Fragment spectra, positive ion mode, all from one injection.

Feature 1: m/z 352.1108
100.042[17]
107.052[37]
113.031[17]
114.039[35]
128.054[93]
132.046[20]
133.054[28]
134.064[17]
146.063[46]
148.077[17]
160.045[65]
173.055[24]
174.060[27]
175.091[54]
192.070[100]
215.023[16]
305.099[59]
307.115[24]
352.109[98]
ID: Ranked ion formulas (unconfirmed): C16H19FN3O3S+ (score 0.86, explains 100%). If right, neutral C16H18FN3O3S, [M+H]+. Assuming C16H19FN3O3S+: assigned ions: 192.070 C7H14NO3S+, 174.060 C7H12NO2S+, 173.055 C7H10FN2S+, 160.045 C6H10NO2S+, 134.064 C5H12NOS+, 128.054 C6H10NS+, 114.039 C5H8NS+. RT = 2.5 min

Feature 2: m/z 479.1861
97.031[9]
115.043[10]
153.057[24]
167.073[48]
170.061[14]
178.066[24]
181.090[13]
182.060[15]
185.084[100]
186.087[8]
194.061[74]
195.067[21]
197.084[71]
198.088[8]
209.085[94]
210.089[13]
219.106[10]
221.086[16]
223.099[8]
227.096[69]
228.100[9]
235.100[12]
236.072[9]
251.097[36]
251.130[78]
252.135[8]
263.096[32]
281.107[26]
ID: Ranked ion formulas (unconfirmed): C19H31N2O12+ (score 0.09, explains 100%). RT = 2.5 min

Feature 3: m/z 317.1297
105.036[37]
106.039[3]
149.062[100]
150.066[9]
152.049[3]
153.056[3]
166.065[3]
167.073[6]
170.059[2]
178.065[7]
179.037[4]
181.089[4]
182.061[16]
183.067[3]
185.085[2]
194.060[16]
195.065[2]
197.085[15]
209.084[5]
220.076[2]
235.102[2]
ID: Tentative composition C18H19O5+. The selected precursor is its M+2 isotope peak. RT = 2.5 min

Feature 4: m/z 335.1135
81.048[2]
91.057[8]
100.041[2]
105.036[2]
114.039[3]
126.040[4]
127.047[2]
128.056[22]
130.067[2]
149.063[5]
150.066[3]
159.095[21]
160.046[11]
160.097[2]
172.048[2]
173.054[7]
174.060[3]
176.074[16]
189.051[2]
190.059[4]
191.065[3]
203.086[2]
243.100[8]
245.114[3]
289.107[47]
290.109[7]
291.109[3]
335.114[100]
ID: Losses from the precursor: CH2O2 to 289.107. Low-mass fragments fit 173.054 C6H9N2O4+, 100.041 C4H6NO2+. RT = 2.8 min

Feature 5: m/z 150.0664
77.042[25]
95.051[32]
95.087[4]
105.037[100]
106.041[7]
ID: Ion C7H8N3O+, likely [M+H]+ of C7H7N3O; structure open. Some main peaks are unassigned, so the spectrum may be mixed. RT = 2.8 min

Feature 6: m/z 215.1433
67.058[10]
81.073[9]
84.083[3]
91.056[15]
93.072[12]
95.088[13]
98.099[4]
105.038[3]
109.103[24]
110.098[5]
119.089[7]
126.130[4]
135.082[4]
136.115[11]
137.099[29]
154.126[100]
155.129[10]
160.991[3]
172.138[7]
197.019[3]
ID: Low-mass fragments fit 109.103 C8H13+. RT = 2.9 min

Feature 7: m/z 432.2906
87.047[3]
89.062[99]
90.065[5]
107.073[4]
133.089[100]
134.092[7]
175.101[2]
177.116[27]
178.119[3]
221.144[7]
231.063[4]
249.072[5]
261.120[2]
283.184[2]
371.235[4] "C22H31N2O3+ (C2H7NO lost)"
415.263[11] "C24H35N2O4+ (NH3 lost)"
ID: Tentative composition C24H38N3O4+. A better scan would help confirm this. RT = 3.0 min

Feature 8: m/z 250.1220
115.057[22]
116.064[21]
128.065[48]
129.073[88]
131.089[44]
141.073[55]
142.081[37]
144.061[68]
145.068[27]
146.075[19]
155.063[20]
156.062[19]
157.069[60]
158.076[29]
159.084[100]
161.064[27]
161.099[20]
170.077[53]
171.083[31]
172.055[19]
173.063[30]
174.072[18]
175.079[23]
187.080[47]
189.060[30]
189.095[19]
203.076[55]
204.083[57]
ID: Ranked ion formulas (unconfirmed): C9H20N3O3S+ (score 0.17, explains 100%). RT = 3.3 min

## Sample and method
Sample origin: Homo sapiens
MS platform: maXis
Preparation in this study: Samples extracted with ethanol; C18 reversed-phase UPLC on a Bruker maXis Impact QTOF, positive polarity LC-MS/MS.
Material: feces
Clinical group: healthy late preterm infant
Method: C18 RP-UPLC maXis Impact positive mode
